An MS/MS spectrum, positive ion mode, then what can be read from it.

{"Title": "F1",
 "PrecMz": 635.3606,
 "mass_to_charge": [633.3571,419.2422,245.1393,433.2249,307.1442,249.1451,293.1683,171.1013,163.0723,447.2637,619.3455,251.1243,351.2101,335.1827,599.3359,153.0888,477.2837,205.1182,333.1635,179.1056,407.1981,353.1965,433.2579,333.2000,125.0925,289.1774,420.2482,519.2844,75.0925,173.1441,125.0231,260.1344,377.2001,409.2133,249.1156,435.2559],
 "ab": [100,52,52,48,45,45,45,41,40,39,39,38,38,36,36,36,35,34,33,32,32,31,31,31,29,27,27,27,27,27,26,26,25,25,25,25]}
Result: Fragments with one fitting formula: 75.0925 C3H11N2+. It comes off at 4.6 min.

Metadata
Source given for the study: Homo sapiens
Instrument: maXis
Preparation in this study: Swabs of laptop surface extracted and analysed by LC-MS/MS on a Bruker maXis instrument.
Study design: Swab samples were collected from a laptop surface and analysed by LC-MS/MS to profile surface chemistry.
This injection: material: laptop surface swab; setting: laptop surface
Study: laptop v3
MassIVE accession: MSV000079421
